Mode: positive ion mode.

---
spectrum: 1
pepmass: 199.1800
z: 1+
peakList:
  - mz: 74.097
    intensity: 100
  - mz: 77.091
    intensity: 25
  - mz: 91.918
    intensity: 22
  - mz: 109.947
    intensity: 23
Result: Tentative composition C11H23N2O+. Confidence 0.54. RT 575 s. Collision energy 50.
Peak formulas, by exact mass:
  74.097 C4H12N+

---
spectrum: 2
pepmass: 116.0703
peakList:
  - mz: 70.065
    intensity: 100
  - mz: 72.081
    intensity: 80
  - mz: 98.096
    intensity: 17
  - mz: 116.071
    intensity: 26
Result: [M+H]+ of C5H9NO2; best candidate, uncertain: Proline, O=C(O)C1CCCN1. Confidence 0.52. The spectrum may be mixed. RT 576 s. Collision energy 50.
Ranked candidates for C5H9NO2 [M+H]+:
  Proline, O=C(O)C1CCCN1 (0.52)
  Allylglycine, C=CCC(N)C(=O)O (0.03)
  something else (0.45)
Peak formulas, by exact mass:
  70.065 C4H8N+ (loss of CH2O2)
  72.081 C4H10N+ (loss of CO2)
  116.071 precursor

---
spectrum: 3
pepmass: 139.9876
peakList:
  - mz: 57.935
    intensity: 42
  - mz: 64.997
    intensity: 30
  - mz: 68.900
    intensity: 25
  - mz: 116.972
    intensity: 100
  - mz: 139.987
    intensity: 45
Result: Likely inorganic or metal-containing ion. A better scan would help confirm this. Confidence 0.78. RT 575 s. Collision energy 50.

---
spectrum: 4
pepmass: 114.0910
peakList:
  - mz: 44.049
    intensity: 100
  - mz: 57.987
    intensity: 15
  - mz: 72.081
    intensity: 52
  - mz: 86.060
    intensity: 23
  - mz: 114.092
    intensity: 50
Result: Ion C6H12NO+, likely [M+H]+ of C6H11NO; structure open. Confidence 0.75. The spectrum may be mixed. RT 575 s. Collision energy 50.
Ranked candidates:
  N-acetylpyrrolidine, CC(=O)N1CCCC1 as [M+H]+ (0.06)
  N-ethyl-N-(2-hydroxyethyl)acetamide, CCN(CCO)C(C)=O as [M+H-H2O]+ (in silico) (0.05)
  something else (0.89)
Peak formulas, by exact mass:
  44.049 C2H6N+ (loss of C4H6O)
  72.081 C4H10N+ (loss of C2H2O)
  86.060 C4H8NO+ (loss of C2H4)
  114.092 precursor

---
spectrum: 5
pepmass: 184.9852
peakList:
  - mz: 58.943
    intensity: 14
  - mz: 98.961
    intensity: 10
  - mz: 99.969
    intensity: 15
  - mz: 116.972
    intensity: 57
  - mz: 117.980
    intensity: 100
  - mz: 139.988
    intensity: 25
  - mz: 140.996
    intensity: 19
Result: Likely inorganic or metal-containing ion. Confidence 0.80. RT 576 s. Collision energy 50.

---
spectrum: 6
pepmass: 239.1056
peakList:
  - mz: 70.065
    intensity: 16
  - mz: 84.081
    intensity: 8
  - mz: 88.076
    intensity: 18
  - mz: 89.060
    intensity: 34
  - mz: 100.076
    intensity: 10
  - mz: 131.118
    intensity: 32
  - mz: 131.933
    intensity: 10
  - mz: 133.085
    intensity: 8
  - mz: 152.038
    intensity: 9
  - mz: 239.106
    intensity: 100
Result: Likely 4-(2-Hydroxyethyl)-1-piperazineethanesulfonic acid, O=S(=O)(O)CCN1CCN(CCO)CC1 (C8H18N2O4S, [M+H]+). Likely class: Diazinanes. Confidence 0.84. The spectrum may be mixed. RT 575 s. Collision energy 50.
Ranked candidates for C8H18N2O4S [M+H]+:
  4-(2-Hydroxyethyl)-1-piperazineethanesulfonic acid, O=S(=O)(O)CCN1CCN(CCO)CC1 (0.84)
  something else (0.16)
Peak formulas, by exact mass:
  70.065 C4H8N+
  84.081 C5H10N+
  88.076 C4H10NO+
  89.060 C4H9O2+
  100.076 C5H10NO+
  131.118 C6H15N2O+ (piece *N1CCN(CCO)CC1)
  133.085 C6H13O3+
  152.038 C4H10NO3S+ (loss of C4H9NO)
  239.106 precursor

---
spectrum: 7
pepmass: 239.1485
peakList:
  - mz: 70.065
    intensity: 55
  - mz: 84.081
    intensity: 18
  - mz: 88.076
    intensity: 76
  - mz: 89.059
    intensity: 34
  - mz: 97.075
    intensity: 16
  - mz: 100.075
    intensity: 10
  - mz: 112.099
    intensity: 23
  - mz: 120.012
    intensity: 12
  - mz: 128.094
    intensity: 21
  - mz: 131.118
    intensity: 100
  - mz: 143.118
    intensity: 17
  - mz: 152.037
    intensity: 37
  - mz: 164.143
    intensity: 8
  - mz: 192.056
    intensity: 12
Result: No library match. No formula scored well. The spectrum may be mixed. RT 576 s. Collision energy 50.

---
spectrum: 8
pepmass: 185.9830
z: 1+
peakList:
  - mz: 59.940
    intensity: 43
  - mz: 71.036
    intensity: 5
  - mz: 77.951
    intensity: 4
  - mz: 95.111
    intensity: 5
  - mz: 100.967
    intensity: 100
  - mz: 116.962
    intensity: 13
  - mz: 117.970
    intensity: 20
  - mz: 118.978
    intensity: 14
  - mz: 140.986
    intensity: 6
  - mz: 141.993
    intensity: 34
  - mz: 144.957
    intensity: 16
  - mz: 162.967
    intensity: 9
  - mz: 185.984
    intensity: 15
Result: Likely inorganic or metal-containing ion. Confidence 0.80. RT 576 s. Collision energy 50.

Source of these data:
MS platform: Thermo Orbitrap Exploris 240
Run type: blank
Dataset: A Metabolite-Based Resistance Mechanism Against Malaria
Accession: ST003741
